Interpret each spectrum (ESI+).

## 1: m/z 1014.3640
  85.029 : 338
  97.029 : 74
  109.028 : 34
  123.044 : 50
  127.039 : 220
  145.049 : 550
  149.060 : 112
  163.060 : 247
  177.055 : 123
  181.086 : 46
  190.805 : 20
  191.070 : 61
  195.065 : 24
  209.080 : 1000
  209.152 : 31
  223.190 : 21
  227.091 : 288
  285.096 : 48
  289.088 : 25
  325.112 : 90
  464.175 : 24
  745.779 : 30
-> By mass alone: 127.039 C6H7O3+, 97.029 C5H5O2+, 85.029 C4H5O2+. Retention 3.5 min.

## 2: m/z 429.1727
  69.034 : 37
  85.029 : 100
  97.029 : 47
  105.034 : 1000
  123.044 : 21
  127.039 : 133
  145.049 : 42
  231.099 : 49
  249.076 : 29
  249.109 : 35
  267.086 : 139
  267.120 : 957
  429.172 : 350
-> Mass differences fit C6H10O5 to 267.120. By mass alone: 127.039 C6H7O3+, 85.029 C4H5O2+. Tentative formulas, best first: C15H29N2O12+ (90% of fragment height). Retention 3.7 min.

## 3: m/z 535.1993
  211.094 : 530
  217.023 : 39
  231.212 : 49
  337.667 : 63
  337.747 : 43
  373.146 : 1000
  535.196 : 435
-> Ion formula probably C21H36NaO14+. Estimated probability 0.86. Retention 3.7 min.
Annotated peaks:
  211.094 C9H16NaO4+
  373.146 C15H26NaO9+
  535.196 precursor

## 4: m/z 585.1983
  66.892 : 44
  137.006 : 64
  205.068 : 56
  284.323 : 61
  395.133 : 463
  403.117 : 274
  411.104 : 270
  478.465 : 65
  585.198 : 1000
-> Tentative formulas, best first: C26H34N4NaO8S+ (76% of fragment height). Retention 1.9 min.

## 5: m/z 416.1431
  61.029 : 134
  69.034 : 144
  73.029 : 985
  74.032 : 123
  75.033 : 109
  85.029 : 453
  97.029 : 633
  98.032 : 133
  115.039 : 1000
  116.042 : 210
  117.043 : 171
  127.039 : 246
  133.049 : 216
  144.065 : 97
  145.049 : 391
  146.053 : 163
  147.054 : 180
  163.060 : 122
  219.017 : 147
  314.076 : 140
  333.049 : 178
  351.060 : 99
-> By mass alone: 163.060 C6H11O5+, 145.049 C6H9O4+, 144.065 C6H10NO3+, 133.049 C5H9O4+, 127.039 C6H7O3+, 115.039 C5H7O3+, 97.029 C5H5O2+, 85.029 C4H5O2+. Retention 3.7 min.

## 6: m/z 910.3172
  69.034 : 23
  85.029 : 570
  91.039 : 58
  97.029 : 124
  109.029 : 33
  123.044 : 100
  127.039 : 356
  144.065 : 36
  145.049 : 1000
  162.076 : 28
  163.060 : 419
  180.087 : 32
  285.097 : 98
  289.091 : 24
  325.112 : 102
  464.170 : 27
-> Likely formula C38H52O24 ([M+NH4]+, ion C38H56NO24+). Estimated probability 0.81. Retention 3.5 min.
Annotated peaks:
  85.029 C4H5O2+
  91.039 C3H7O3+
  97.029 C5H5O2+
  123.044 C7H7O2+
  127.039 C6H7O3+
  145.049 C6H9O4+
  163.060 C6H11O5+
  285.097 C13H17O7+
  325.112 C12H21O10+

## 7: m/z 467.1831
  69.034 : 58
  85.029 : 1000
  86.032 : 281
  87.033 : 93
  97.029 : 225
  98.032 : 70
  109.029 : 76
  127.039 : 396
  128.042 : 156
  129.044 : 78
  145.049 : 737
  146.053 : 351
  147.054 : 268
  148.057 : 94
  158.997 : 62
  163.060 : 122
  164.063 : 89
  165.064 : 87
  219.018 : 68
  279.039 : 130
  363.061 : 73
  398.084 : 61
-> By mass alone: 145.049 C6H9O4+, 127.039 C6H7O3+, 109.029 C6H5O2+, 97.029 C5H5O2+, 85.029 C4H5O2+. Retention 3.5 min.

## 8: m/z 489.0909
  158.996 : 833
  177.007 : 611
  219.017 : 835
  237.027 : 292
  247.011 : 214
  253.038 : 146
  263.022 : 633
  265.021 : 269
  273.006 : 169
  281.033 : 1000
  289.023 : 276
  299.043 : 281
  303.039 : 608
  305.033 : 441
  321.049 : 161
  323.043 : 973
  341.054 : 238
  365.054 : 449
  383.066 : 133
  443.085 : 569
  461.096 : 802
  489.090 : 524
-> Reads as metal adduct ion. Estimated probability 0.51. Retention 2.5 min.

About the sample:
Organism or sample type: Gardenia jasminoides
MS platform: Orbitrap Fusion
This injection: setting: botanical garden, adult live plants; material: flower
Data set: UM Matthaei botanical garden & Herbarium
